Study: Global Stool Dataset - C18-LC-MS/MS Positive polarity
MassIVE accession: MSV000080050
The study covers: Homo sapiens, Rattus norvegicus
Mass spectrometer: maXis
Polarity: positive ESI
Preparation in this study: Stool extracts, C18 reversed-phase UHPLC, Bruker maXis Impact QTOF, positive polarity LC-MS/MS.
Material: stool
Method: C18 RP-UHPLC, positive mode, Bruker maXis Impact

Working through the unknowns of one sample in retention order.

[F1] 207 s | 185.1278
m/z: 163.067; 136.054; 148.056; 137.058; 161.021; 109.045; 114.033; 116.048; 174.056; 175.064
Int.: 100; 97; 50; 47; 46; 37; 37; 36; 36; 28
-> Ion formula probably C9H17N2O2+. Some main peaks are unassigned, so the spectrum may be mixed.

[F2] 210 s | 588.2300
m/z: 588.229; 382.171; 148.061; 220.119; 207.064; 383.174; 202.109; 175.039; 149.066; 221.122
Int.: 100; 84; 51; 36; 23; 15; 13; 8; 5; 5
ann: C27H34N5O10+ (precursor); -; -; -; -; -; -; C10H7O3+; -; -
-> Ion formula probably C27H34N5O10+.
Candidates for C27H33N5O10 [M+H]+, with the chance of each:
COc1cc(C=CC(=O)OCC2OC(OCC(C)=CCNc3ncnc4nc[nH]c34)C(O)C(O)C2O)cc(OC)c1O (in silico) (10%)
other (90%)

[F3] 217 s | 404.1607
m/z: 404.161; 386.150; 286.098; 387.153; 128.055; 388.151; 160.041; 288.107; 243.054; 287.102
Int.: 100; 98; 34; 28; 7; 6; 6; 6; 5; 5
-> Precursor loses H2O to 386.150. Candidate ion formulas, none certain: C21H21F3N3O2+, score 0.10.

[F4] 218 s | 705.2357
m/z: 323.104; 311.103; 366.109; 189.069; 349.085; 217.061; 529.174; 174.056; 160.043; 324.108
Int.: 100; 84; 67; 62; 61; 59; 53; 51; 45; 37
ann: -; -; -; -; -; -; -; C10H8NO2+; C6H10NO2S+; -
-> [M+H]+ of C31H40N6O9S2; a weak lead is CC1(C)SC(CNC(=O)C(NC(=O)C(NC(=O)C(N)c2ccc(O)cc2)C2NC(C(=O)O)C(C)(C)S2)c2ccc(O)cc2)NC1C(=O)O or something close to it. Class: Carboxylic acids and derivatives.
Candidates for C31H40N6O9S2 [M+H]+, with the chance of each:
CC1(C)SC(CNC(=O)C(NC(=O)C(NC(=O)C(N)c2ccc(O)cc2)C2NC(C(=O)O)C(C)(C)S2)c2ccc(O)cc2)NC1C(=O)O (39%)
other (61%)

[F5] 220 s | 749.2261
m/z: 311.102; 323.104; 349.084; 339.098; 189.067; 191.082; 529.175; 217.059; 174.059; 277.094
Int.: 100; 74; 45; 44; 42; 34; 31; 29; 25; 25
ann: -; -; -; -; -; C10H11N2O2+; -; -; C7H12NO2S+; -
-> Likely formula C32H40N6O11S2 ([M+H]+, ion C32H41N6O11S2+).
Candidates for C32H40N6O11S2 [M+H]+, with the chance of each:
CC1(C)SC(C(NC(=O)C(NC(=O)C(NC(=O)C(N)c2ccc(O)cc2)C2NC(C(=O)O)C(C)(C)S2)c2ccc(O)cc2)C(=O)O)NC1C(=O)O (35%)
CC1(C)SC(CNC(=O)C(NC(=O)C(NC(=O)C(NC(=O)O)c2ccc(O)cc2)C2NC(C(=O)O)C(C)(C)S2)c2ccc(O)cc2)NC1C(=O)O (in silico) (6%)
CC1(C)SC(CN(C(=O)O)C(=O)C(NC(=O)C(NC(=O)C(N)c2ccc(O)cc2)C2NC(C(=O)O)C(C)(C)S2)c2ccc(O)cc2)NC1C(=O)O (in silico) (3%)
other (56%)

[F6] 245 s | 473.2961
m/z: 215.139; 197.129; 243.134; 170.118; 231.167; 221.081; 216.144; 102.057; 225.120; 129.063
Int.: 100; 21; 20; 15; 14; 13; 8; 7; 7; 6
ann: C10H19N2O3+; C10H17N2O2+; C11H19N2O4+; C9H16NO2+; C11H23N2O3+; -; -; -; -; -
-> Ion formula probably C22H41N4O7+.

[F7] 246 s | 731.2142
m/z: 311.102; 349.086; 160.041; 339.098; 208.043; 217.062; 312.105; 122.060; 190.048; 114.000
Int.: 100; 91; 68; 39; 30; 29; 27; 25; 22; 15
ann: -; -; C6H10NO2S+; -; -; -; -; C7H8NO+; C10H8NO3+; C4H4NOS+
-> Likely CC1(C)SC(C(NC(=O)C(N)c2ccc(O)cc2)C(=O)NC(C(=O)NC2C(=O)N3C2SC(C)(C)C3C(=O)O)c2ccc(O)cc2)NC1C(=O)O or a close isomer (C32H38N6O10S2, [M+H]+). Class: Peptidomimetics.
Candidates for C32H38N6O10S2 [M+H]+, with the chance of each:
CC1(C)SC(C(NC(=O)C(N)c2ccc(O)cc2)C(=O)NC(C(=O)NC2C(=O)N3C2SC(C)(C)C3C(=O)O)c2ccc(O)cc2)NC1C(=O)O (76%)
other (24%)

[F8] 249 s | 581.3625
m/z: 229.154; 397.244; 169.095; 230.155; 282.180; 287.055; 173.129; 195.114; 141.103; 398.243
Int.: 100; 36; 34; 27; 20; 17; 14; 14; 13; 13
ann: C11H21N2O3+; C19H33N4O5+; -; -; C14H24N3O3+; -; C8H17N2O2+; C10H15N2O2+; C7H13N2O+; -
-> Likely formula C28H48N6O7 ([M+H]+, ion C28H49N6O7+). Class: Polypeptides. A better scan would help confirm this.

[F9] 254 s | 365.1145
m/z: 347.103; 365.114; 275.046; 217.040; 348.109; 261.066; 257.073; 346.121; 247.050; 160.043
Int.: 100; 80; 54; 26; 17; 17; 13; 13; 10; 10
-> Precursor loses H2O to 347.103. Candidate ion formulas, none certain: C17H18FN2O6+, score 0.30.

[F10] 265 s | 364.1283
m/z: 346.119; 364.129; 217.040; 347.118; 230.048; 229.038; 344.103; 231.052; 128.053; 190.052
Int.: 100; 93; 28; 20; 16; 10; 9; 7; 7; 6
ann: C17H17FN3O4+ (H2O lost); C17H19FN3O5+ (precursor); -; -; -; -; -; -; -; -
-> Ion formula probably C17H19FN3O5+.

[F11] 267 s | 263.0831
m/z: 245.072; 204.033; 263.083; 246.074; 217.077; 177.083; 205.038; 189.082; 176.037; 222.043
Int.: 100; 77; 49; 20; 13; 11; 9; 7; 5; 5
ann: C13H10FN2O2+ (H2O lost); -; C13H12FN2O3+ (precursor); -; C12H10FN2O+ (CH2O2 lost); C10H10FN2+ (C3H2O3 lost); -; C11H10FN2+ (C2H2O3 lost); -; -
-> Likely formula C13H11FN2O3 ([M+H]+, ion C13H12FN2O3+). Class: Quinolines and derivatives.
Candidates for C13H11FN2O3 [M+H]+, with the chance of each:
Nc1cc2c(cc1F)c(=O)c(C(=O)O)cn2C1CC1 (41%)
Nc1c(F)ccc2c1c(=O)c(C(=O)O)cn2C1CC1 (3%)
other (56%)

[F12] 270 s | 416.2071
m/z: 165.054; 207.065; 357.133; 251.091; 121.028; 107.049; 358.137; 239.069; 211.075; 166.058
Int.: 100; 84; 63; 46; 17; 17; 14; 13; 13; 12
ann: C9H9O3+; C11H11O4+; C20H21O6+ (C3H9N lost); C13H15O5+; C7H5O2+; C7H7O+; -; C15H11O3+; C14H11O2+; -
-> Ion formula probably C23H30NO6+.

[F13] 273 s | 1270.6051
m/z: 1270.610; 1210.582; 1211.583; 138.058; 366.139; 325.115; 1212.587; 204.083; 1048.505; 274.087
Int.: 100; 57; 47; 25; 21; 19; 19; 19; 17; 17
ann: C58H96NO29+ (precursor); C56H92NO27+ (C2H4O2 lost); -; -; C14H24NO10+; -; -; -; -; C18H12NO2+
-> Ion formula probably C58H96NO29+.

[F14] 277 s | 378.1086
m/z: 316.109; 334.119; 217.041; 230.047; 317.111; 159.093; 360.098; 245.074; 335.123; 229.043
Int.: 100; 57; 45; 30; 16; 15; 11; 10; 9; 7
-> Precursor loses H2O to 360.098, CO2 to 334.119. Candidate ion formulas, none certain: C15H19F3N3O3S+, score 0.46; C17H20N3O5S+, score 0.11.

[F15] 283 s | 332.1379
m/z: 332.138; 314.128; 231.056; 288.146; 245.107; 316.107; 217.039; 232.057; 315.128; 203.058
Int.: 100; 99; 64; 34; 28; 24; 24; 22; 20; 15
ann: C17H19FN3O3+ (precursor); C17H17FN3O2+ (H2O lost); C12H8FN2O2+; -; -; C16H15FN3O3+ (CH4 lost); C11H6FN2O2+; -; -; -
-> Likely formula C17H18FN3O3 ([M+H]+, ion C17H19FN3O3+). A better scan would help confirm this.

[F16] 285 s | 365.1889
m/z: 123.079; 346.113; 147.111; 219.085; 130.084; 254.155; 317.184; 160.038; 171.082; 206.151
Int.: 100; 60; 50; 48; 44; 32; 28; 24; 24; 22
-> Precursor loses CH4S to 317.184. Small ions: 147.111 C6H15N2O2+.

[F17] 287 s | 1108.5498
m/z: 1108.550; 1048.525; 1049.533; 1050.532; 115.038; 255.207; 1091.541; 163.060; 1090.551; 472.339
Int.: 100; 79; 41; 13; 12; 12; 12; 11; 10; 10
ann: C52H86NO24+ (precursor); C50H82NO22+ (C2H4O2 lost); -; -; C5H7O3+; -; -; C6H11O5+; C52H84NO23+ (H2O lost); C29H46NO4+
-> [M+H]+ of C52H85NO24; a weak lead is CC(=O)OC1C(C)CNC2C(C)C3C(CC4C5CCC6CC(OC7OC(CO)C(OC8OC(CO)C(O)C(OC9OCC(O)C(O)C9O)C8OC8OC(CO)C(O)C(O)C8O)C(O)C7O)CCC6(C)C5CCC43C)OC21O or something close to it. Class: Steroids and steroid derivatives. A better scan would help confirm this.
Candidates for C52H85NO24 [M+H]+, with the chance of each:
CC(=O)OC1C(C)CNC2C(C)C3C(CC4C5CCC6CC(OC7OC(CO)C(OC8OC(CO)C(O)C(OC9OCC(O)C(O)C9O)C8OC8OC(CO)C(O)C(O)C8O)C(O)C7O)CCC6(C)C5CCC43C)OC21O (14%)
CC(=O)OC1CC(CO)CNC12OC1CC3C4CCC5CC(OC6OC(CO)C(OC7OC(CO)C(O)C(OC8OCC(O)C(O)C8O)C7OC7OC(CO)C(O)C(O)C7O)C(O)C6O)CCC5(C)C4CCC3(C)C1C2C (in silico) (4%)
other (82%)

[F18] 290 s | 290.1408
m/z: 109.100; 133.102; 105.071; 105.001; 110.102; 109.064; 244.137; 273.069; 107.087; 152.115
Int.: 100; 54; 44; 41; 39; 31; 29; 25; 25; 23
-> Precursor loses CH2O2 to 244.137. Candidate ion formulas, none certain: C13H24NO4S+, score 0.67. If right, neutral C13H23NO4S, [M+H]+. Under C13H24NO4S+: assigned ions: 244.137 C12H22NO2S+, 133.102 C10H13+, 109.100 C8H13+, 109.064 C7H9O+, 107.087 C8H11+, 105.071 C8H9+, 105.001 C3H5O2S+.

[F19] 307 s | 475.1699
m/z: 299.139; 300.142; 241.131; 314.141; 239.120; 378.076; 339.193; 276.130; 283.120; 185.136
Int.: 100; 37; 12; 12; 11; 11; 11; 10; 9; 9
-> Precursor loses C6H8O6 to 299.139.

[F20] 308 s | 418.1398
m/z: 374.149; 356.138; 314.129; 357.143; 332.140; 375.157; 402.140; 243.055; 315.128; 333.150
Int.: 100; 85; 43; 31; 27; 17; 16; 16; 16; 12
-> Precursor loses CO2 to 374.149, C3H2O3 to 332.140.

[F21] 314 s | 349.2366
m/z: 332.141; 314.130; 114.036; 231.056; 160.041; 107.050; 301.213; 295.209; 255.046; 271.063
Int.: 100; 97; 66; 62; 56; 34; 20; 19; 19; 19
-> Ion formula probably C21H33O4+. Some main peaks are unassigned, so the spectrum may be mixed.

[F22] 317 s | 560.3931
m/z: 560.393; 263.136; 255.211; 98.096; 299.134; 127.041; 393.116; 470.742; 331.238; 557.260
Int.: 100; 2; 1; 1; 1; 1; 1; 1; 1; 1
ann: C33H54NO6+ (precursor); -; C19H27+; C6H12N+; -; -; -; -; -; -
-> Ion formula probably C33H54NO6+. This ion alone may not settle the call.

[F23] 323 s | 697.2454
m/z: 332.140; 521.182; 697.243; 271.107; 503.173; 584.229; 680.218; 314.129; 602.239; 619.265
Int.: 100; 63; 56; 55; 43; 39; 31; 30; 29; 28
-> Precursor loses NH3 to 680.218. Candidate ion formulas, none certain: C31H41N2O16+, score 0.51; C32H45N2O11S2+, score 0.20; C34H41N4O10S+, score 0.09. Under C31H41N2O16+: fragments: 680.218 C31H38NO16+, 584.229 C27H38NO13+, 271.107 C15H15N2O3+.

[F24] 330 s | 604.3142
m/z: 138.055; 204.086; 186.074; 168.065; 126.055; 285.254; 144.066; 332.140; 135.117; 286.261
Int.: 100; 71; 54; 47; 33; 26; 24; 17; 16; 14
ann: -; C8H14NO5+; C8H12NO4+; C8H10NO3+; -; C21H33+; -; C25H18N+; C10H15+; -
-> Ion formula probably C32H46NO10+. This spectrum alone may not be enough to confirm it.

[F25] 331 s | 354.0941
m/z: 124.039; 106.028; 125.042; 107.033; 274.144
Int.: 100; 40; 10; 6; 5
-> Candidate ion formulas, none certain: C15H20N3O3S2+, score 0.36.

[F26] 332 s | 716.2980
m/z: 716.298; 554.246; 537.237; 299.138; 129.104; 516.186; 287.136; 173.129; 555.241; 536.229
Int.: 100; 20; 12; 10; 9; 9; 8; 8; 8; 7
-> Precursor loses C6H10O5 to 554.246. Small ions: 129.104 C6H13N2O+.

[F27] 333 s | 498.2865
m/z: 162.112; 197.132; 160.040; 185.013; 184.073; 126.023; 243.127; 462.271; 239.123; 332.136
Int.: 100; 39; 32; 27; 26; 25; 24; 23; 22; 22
ann: C7H16NO3+; C15H17+; C9H6NO2+; -; -; C2H8NO3S+; -; C26H40NO4S+ (2 H2O lost); -; -
-> Ion formula probably C26H44NO6S+. Class: Steroids and steroid derivatives.

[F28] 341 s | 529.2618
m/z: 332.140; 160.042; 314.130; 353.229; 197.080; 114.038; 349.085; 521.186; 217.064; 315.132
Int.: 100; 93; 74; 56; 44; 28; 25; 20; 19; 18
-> Precursor loses C6H8O6 to 353.229.

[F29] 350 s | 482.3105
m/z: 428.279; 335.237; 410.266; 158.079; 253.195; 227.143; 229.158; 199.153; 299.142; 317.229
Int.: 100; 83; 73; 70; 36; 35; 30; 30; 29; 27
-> Precursor loses 3 H2O to 428.279.

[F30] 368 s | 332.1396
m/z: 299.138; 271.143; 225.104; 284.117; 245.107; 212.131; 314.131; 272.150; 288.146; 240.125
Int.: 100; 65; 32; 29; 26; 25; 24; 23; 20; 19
ann: C17H19N2O3+ (FN lost); C16H19N2O2+ (CFNO lost); C11H14FN2O2+; C16H15FN3O+ (CH4O2 lost); -; -; C17H17FN3O2+ (H2O lost); -; -; -
-> Likely formula C17H18FN3O3 ([M+H]+, ion C17H19FN3O3+). Class: Quinolines and derivatives.
